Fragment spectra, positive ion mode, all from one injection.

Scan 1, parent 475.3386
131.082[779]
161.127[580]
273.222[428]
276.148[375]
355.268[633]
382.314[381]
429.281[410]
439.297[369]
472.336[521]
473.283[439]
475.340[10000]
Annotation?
The ion is C27H48NaO5+. Another ion of the same compound would help confirm this. tR 5.3 min.

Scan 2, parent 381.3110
131.083[453]
133.098[365]
135.080[850] C9H11O+
143.088[397]
145.102[365]
147.079[441] C10H11O+
149.093[370]
151.074[2050] C9H11O2+
163.074[1584]
165.091[640] C10H13O2+
169.098[394]
171.120[468]
175.111[448] C12H15O+
191.106[379]
275.200[820]
292.228[914] C18H30NO2+ (loss of C4H11NO)
293.230[456]
346.273[1451] C22H36NO2+ (loss of H2O + NH3)
363.300[10000] C22H39N2O2+ (loss of H2O)
364.301[1527]
365.306[611]
381.311[7690] precursor
What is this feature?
Best ion formula, uncertain: C22H41N2O3+. tR 5.1 min.

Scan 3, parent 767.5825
135.116[385]
149.132[308]
161.132[342]
175.148[404] C13H19+
181.121[337]
189.164[328]
195.138[395]
215.179[431] C16H23+
275.200[375]
339.267[588] C24H35O+
357.279[10000] C24H37O2+
358.282[2400]
359.285[309]
375.290[1320] C24H39O3+
376.291[348]
Best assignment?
Tentatively CC(CCC(=O)OC1CCC2(C)C(CCC3C2CC(O)C2(C)C(C(C)CCC(=O)O)CCC32)C1)C1CCC2C3CCC4CC(O)CCC4(C)C3CC(O)C12C or a related isomer (C48H78O7, [M+H]+). tR 5.3 min.
Ranked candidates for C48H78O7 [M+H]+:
- CC(CCC(=O)OC1CCC2(C)C(C1)CC(O)C1C2CCC2(C)C(C(C)CCC(=O)O)CCC12)C1CCC2C3C(O)CC4CC(O)CCC4(C)C3CCC12C: 12%
- CC(CCC(=O)OC1CCC2(C)C(CCC3C2CC(O)C2(C)C(C(C)CCC(=O)O)CCC32)C1)C1CCC2C3CCC4CC(O)CCC4(C)C3CC(O)C12C: 8%
- CC(CCC(=O)O)C1CCC2C3C(O)CC4CC(OC(=O)CCC(C)C5CCC6C7CCC8CC(O)CCC8(C)C7CC(O)C56C)CCC4(C)C3CCC12C: 3%
- CC(CCC(=O)OC1CCC2(C)C(C1)CC(O)C1C2CCC2(C)C(C(C)CCC(=O)O)CCC12)C1CCC2C3CC(O)C4CC(O)CCC4(C)C3CCC12C: 3%
- CC(CCC(=O)OC1CC2CC(O)CCC2(C)C2CCC3(C)C(C(C)CCC(=O)O)CCC3C12)C1CCC2C3C(O)CC4CC(O)CCC4(C)C3CCC12C: 3%
- something else: 71%

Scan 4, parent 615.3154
146.056[1121] C4H8N3O3+
147.066[306] C7H7N4+
156.076[254]
168.105[209]
180.101[393] C10H14NO2+
188.066[229]
190.082[515] C6H12N3O4+
202.083[4709] C10H13NNaO2+
203.088[379]
281.159[281]
303.168[443]
313.152[6499]
314.157[1685]
315.162[270]
325.152[1952]
326.156[331]
367.162[223]
383.330[285]
490.228[225]
615.315[10000] precursor
What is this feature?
Likely Urobilinogen, CCC1=C(C)C(Cc2[nH]c(Cc3[nH]c(CC4NC(=O)C(C)=C4CC)c(C)c3CCC(=O)O)c(CCC(=O)O)c2C)NC1=O (C33H44N4O6, [M+Na]+). tR 5.4 min.
Ranked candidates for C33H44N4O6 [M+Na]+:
- Urobilinogen, CCC1=C(C)C(Cc2[nH]c(Cc3[nH]c(CC4NC(=O)C(C)=C4CC)c(C)c3CCC(=O)O)c(CCC(=O)O)c2C)NC1=O: 71%
- CCC1=C(C)C(Cc2[nH]c(Cc3[nH]c(CC4NC(=O)C(CC)=C4C)c(C)c3CCC(=O)O)c(CCC(=O)O)c2C)NC1=O: 8%
- something else: 21%

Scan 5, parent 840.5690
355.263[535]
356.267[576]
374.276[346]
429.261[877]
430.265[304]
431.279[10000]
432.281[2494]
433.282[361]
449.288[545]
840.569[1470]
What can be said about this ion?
Best ion formula, uncertain: C48H80NaO10+. What was isolated is the M+1 isotope of that ion. tR 5.2 min.

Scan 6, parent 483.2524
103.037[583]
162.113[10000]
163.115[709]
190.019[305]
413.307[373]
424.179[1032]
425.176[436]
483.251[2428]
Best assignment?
Precursor loses C3H9N to 424.179. Small ions: 162.113 C7H16NO3+. tR 5.2 min.

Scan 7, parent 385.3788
105.071[179]
121.099[304]
147.114[157]
247.239[358]
350.341[567] C23H44NO+ (loss of H2O + NH3)
351.341[270]
367.368[2380] C23H47N2O+ (loss of H2O)
368.372[1242]
369.374[263]
383.225[282]
383.294[189]
385.378[10000] precursor
Annotation?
Best ion formula, uncertain: C23H49N2O2+. tR 5.5 min.
Ranked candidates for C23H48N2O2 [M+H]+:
- CCCCCCCCCCCCCCCCC(O)CC(=O)NCCCCN (in silico): 4%
- CCCCCCCCCCCCCCCC(O)CC(=O)NCCCCCN (in silico): 3%
- CCCCCCCCCCCCCCCCCC(O)CC(=O)NCCCN (in silico): 3%
- something else: 90%

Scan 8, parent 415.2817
105.070[744] C8H9+
121.099[1393]
133.099[1799]
145.100[952]
147.117[1401] C11H15+
149.133[787] C11H17+
175.146[1895]
189.160[770]
339.266[1505]
340.278[960]
357.277[5996]
358.282[1757]
359.281[883]
363.303[796]
381.316[1384]
382.317[779]
396.383[883]
399.321[1047]
413.193[839]
413.266[3357]
413.374[1124]
415.282[10000] precursor
What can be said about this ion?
Tentatively Deoxycholic acid, CC(CCC(=O)O)C1CCC2C3CCC4CC(O)CCC4(C)C3CC(O)C12C or a related isomer (C24H40O4, [M+Na]+). tR 5.6 min.
Ranked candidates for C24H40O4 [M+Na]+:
- Deoxycholic acid, CC(CCC(=O)O)C1CCC2C3CCC4CC(O)CCC4(C)C3CC(O)C12C: 7%
- ChenoDeoxyCholic acid, CC(CCC(=O)O)C1CCC2C3C(O)CC4CC(O)CCC4(C)C3CCC12C: 5%
- Hyodeoxycholic acid, CC(CCC(=O)O)C1CCC2C3CC(O)C4CC(O)CCC4(C)C3CCC12C: 3%
- something else: 85%

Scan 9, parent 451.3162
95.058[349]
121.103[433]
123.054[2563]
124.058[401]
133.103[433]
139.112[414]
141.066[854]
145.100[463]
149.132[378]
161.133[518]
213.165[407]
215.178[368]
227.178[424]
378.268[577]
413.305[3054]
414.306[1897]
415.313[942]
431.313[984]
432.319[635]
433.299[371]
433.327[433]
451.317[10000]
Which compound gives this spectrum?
Small ions: 149.132 C11H17+, 145.100 C11H13+, 139.112 C9H15O+. tR 5.4 min.

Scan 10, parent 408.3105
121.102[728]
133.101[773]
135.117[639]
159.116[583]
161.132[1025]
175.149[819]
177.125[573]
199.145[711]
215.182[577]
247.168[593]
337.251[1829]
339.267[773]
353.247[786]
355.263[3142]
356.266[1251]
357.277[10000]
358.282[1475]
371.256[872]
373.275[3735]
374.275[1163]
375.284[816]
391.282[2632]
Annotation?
Ion C24H42NO4+, likely [M+NH4]+ of C24H38O4; structure open. tR 5.6 min.

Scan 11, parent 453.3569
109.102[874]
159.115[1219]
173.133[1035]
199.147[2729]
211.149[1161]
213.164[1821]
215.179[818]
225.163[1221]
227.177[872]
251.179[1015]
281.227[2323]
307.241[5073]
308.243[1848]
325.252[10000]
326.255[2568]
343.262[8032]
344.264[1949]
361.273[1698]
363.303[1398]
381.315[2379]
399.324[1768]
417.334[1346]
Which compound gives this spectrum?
Best ion formula, uncertain: C27H49O5+. Much of the strong signal is not assigned to this ion. tR 5.3 min.

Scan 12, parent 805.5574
337.253[360]
355.262[1560]
356.264[768]
357.277[1071]
358.279[533]
373.272[763]
374.274[779]
375.277[363]
391.281[426] C22H40NaO4+
392.284[332]
408.313[360]
413.266[6396]
414.269[1516]
415.281[10000]
416.284[2118]
417.287[331]
449.253[310]
Which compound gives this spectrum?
Tentatively CC(CCC(=O)O)C1CCC2C3C(O)CC4CC(OC(=O)CCC(C)C5CCC6C7C(O)CC8CC(O)CCC8(C)C7CC(O)C56C)CCC4(C)C3CCC12C or a related isomer (C48H78O8, [M+Na]+). Another ion of the same compound would help confirm this. tR 5.6 min.

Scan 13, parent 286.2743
197.189[321]
238.253[1257] C16H32N+ (loss of CH4O2)
239.253[352]
250.251[850] C17H32N+ (loss of 2 H2O)
262.151[302]
268.264[10000] C17H34NO+ (loss of H2O)
269.266[2021]
What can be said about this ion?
Tentatively 1-aminoheptadec-3-ene-1,2-diol, CCCCCCCCCCCCCC=CC(O)C(N)O or a related isomer (C17H35NO2, [M+H]+). tR 5.7 min.

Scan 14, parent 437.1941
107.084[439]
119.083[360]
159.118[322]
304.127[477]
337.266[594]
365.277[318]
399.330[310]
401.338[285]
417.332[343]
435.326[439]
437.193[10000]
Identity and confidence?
Best ion formula, uncertain: C24H30NaO6+. A better scan would help confirm this. tR 5.8 min.

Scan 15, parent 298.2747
121.099[393]
135.117[719] C10H15+
149.134[344]
177.165[471]
181.160[328]
247.240[1003]
250.253[727] C17H32N+ (loss of CH4O2)
265.251[1722]
280.263[10000] C18H34NO+ (loss of H2O)
281.266[2023]
282.278[825]
What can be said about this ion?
A weak lead: SPB 18:2;O2, C18H35NO2, [M+H]+. tR 5.8 min.

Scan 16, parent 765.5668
135.116[344]
147.116[348]
149.131[425] C11H17+
161.132[341]
175.147[596] C13H19+
195.137[426] C12H19O2+
201.165[369]
207.137[398]
215.180[311]
243.211[462] C18H27+
247.169[366]
261.184[312]
337.252[714] C24H33O+
339.267[537] C24H35O+
355.263[1859] C24H35O2+
356.266[518]
357.279[10000] C24H37O2+
358.282[2026]
373.273[1083] C24H37O3+
375.289[913] C24H39O3+
391.285[1498] C24H39O4+
392.285[682]
Identity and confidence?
Best ion formula, uncertain: C48H77O7+. tR 5.6 min.

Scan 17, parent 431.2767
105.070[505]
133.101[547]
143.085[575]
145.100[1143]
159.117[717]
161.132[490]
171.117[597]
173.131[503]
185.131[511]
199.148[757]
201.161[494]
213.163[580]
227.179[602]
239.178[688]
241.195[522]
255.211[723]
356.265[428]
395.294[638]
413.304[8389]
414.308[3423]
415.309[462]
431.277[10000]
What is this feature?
Best ion formula, uncertain: C24H40NaO5+. tR 5.2 min.

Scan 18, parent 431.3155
131.085[764] C10H11+
145.101[1270] C11H13+
147.118[998]
159.116[1035] C12H15+
161.131[650] C12H17+
171.114[656]
199.146[1066] C15H19+
213.164[882] C16H21+
227.180[684] C17H23+
239.179[673] C18H23+
253.196[803] C19H25+
254.201[840]
255.211[992] C19H27+
319.228[712]
355.262[902] C24H35O2+ (loss of C3H8O2)
381.316[1091]
395.293[899] C27H39O2+ (loss of 2 H2O)
399.325[927]
413.305[10000] C27H41O3+ (loss of H2O)
414.307[2423]
417.339[947]
431.313[3420] precursor
What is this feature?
The ion is C27H43O4+. A better scan would help confirm this. tR 5.3 min.

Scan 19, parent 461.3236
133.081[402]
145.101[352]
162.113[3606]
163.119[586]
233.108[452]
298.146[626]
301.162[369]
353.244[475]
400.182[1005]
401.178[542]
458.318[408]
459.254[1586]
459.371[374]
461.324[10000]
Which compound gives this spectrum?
The ion is C26H46NaO5+. Another ion of the same compound would help confirm this. tR 5.1 min.

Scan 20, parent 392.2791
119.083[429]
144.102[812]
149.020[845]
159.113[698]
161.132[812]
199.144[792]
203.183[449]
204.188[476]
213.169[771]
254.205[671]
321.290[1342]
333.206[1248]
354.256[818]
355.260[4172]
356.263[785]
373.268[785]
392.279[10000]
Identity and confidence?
Best ion formula, uncertain: C23H38NO4+. A better scan would help confirm this. tR 5.8 min.

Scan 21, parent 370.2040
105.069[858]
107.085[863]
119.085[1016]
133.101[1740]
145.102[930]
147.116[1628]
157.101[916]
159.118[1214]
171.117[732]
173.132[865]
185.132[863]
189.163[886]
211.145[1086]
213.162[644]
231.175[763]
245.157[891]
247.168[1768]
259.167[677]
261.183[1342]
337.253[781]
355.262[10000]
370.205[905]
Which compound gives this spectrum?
The ion is C19H32NO4S+. A better scan would help confirm this. Much of the strong signal is not assigned to this ion. tR 5.2 min.

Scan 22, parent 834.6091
245.153[354]
337.252[426] C24H33O+
355.264[10000]
356.267[2271]
371.258[1079] C24H35O3+
372.260[320]
373.274[5527] C24H37O3+
374.277[1340]
391.285[424] C24H39O4+
424.306[1006] C24H42NO5+
426.322[5264] C24H44NO5+
427.325[1511]
428.326[305]
429.262[1169] C26H37O5+
431.277[995] C26H39O5+
817.584[2957] C48H81O10+ (loss of NH3)
818.587[1681] C48H82O10+•
819.588[410]
What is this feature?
The ion is C48H84NO10+. tR 5.2 min.

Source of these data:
Source: Homo sapiens
Acquired on: maXis
Study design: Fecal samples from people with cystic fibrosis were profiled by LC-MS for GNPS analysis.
Material: feces
Clinical group: cystic fibrosis
Data set: CF Fecal study
